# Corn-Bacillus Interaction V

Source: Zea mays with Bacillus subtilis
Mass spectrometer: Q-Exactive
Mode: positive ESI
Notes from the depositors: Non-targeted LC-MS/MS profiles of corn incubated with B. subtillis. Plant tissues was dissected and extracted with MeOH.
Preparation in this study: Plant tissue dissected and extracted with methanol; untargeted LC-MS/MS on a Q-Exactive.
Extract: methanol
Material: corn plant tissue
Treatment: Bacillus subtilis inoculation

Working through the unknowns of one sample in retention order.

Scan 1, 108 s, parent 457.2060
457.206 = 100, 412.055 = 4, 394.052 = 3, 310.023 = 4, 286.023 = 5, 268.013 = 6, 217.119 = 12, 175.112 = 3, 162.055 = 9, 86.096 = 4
Low-mass fragments fit 86.096 C5H12N+. Commonly read as 86.096 (leucine or isoleucine immonium), though other structures fit.

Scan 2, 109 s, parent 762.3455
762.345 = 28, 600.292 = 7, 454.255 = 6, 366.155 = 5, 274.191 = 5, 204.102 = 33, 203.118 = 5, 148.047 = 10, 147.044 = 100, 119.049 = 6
Assigned ions: 204.102 C12H14NO2+, 147.044 C9H7O2+. Likely formula C37H51N3O14 ([M+H]+, ion C37H52N3O14+). Confidence 0.86.
Possible structures for C37H51N3O14 [M+H]+ (probability): O=C(C=Cc1ccc(OC2OC(CO)C(O)C(O)C2O)cc1)NCCCCNCCCNC(=O)C=Cc1ccc(OC2OC(CO)C(O)C(O)C2O)cc1 (in silico), p=13% | something else, p=87%

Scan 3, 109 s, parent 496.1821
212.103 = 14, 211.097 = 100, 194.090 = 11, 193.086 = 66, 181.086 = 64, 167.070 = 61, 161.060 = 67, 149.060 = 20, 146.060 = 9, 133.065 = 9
Main product ions: 211.097 C11H15O4+, 193.086 C11H13O3+, 161.060 C10H9O2+. Ion formula probably C23H30NO11+. Confidence 0.81.

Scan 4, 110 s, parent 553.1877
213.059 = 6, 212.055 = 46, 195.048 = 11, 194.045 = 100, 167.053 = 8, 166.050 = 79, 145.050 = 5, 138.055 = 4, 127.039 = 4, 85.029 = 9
Fragment formulas: 212.055 C9H10NO5+, 194.045 C9H8NO4+, 166.050 C8H8NO3+, 85.029 C4H5O2+. Tentatively DIBOA dihexose, COc1ccc2c(c1)OC(OC1OC(CO)C(O)C(OC3OC(CO)C(O)C(O)C3O)C1O)C(=O)N2O or a related isomer (C21H29NO15, [M+NH4]+). Likely class: Benzoxazines. Confidence 0.53.
Possible structures for C21H29NO15 [M+NH4]+ (probability): DIBOA dihexose, COc1ccc2c(c1)OC(OC1OC(CO)C(O)C(OC3OC(CO)C(O)C(O)C3O)C1O)C(=O)N2O, p=26% | COc1ccc2c(c1)OC(OC1OC(CO)C(O)C(O)C1O)C(=O)N2OC1OC(CO)C(O)C(O)C1O, p=13% | COc1ccc2c(c1)OC(OC1OC(COC3OC(CO)C(O)C(O)C3O)C(O)C(O)C1O)C(=O)N2O (in silico), p=5% | COc1ccc2c(c1)OC(OC1OC(CO)C(OC3OC(CO)C(O)C(O)C3O)C(O)C1O)C(=O)N2O (in silico), p=3% | DIMBOA + O-Hex-Hex, COc1ccc2c(c1)OC(OC1OC(CO)C(O)C(O)C1OC1OC(CO)C(O)C(O)C1O)C(=O)N2O (in silico), p=3% | something else, p=50%

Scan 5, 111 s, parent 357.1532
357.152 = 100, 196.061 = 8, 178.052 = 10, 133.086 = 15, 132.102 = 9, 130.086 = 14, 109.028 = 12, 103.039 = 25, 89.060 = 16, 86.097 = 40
Low-mass fragments fit 103.039 C4H7O3+, 89.060 C4H9O2+, 86.097 C5H12N+. Commonly read as 89.060 (polyethylene glycol unit), 86.097 (leucine or isoleucine immonium), though other structures fit.

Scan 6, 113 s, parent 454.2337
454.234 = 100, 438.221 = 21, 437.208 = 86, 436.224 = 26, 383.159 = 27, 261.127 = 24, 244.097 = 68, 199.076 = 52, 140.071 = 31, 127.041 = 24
Precursor loses NH3 to 437.208, H2O to 436.224. Main product ions: 437.208 C25H29N2O5+, 244.097 C14H14NO3+, 199.076 C13H11O2+. Ion formula probably C25H32N3O5+. Confidence 0.79.

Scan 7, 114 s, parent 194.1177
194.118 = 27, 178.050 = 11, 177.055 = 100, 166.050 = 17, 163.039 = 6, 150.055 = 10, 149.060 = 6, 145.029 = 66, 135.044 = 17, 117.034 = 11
Precursor loses C3H9N to 135.044. Peaks explained: 150.055 C8H8NO2+, 149.060 C9H9O2+, 135.044 C8H7O2+, 117.034 C8H5O+. Ion formula probably C11H16NO2+. Some main peaks are unassigned, so the spectrum may be mixed.

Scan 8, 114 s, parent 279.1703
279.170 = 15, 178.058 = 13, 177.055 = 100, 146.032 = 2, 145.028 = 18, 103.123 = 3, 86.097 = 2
Main product ions: 177.055 C10H9O3+, 145.028 C9H5O2+. [M+H]+ of C15H22N2O3, probably Feruloylcadaverine, COc1cc(C=CC(=O)NCCCCCN)ccc1O. Likely class: Cinnamic acids and derivatives. Confidence 0.72.
Possible structures for C15H22N2O3 [M+H]+ (probability): Feruloylcadaverine, COc1cc(C=CC(=O)NCCCCCN)ccc1O, p=72% | something else, p=28%

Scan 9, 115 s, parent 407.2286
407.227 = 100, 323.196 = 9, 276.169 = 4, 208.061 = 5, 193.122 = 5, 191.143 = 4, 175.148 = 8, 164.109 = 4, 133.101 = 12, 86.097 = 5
Low-mass fragments fit 133.101 C10H13+, 86.097 C5H12N+. Commonly read as 86.097 (leucine or isoleucine immonium), though other structures fit.

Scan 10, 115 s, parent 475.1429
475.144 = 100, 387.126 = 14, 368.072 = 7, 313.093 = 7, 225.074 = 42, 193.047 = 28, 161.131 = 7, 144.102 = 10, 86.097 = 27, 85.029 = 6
Low-mass fragments fit 86.097 C5H12N+, 85.029 C4H5O2+. Commonly read as 86.097 (leucine or isoleucine immonium), though other structures fit.

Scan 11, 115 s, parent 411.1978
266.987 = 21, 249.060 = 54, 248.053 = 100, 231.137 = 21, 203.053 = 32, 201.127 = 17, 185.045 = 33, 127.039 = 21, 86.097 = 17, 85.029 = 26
Low-mass fragments fit 86.097 C5H12N+, 85.029 C4H5O2+. Commonly read as 86.097 (leucine or isoleucine immonium), though other structures fit. Ranked ion formulas (unconfirmed): C17H35N2O5S2+ 0.09.

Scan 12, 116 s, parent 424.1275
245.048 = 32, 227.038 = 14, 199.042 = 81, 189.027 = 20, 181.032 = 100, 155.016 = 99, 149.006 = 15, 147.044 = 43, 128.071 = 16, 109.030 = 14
Unassigned.

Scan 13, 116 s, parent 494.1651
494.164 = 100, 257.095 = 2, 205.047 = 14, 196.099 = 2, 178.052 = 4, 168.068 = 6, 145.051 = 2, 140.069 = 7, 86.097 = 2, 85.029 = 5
Ion formula probably C21H29NNaO11+. This ion alone may not settle the call. Confidence 0.56.

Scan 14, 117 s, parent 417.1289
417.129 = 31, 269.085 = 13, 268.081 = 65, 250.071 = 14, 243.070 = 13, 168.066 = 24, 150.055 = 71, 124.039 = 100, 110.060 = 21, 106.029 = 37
Unknown.

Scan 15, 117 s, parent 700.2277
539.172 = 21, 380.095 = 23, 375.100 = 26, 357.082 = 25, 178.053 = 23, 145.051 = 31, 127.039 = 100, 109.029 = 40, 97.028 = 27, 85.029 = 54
Low-mass fragments fit 85.029 C4H5O2+. Ranked ion formulas (unconfirmed): C38H35N3NaO9+ 0.13.
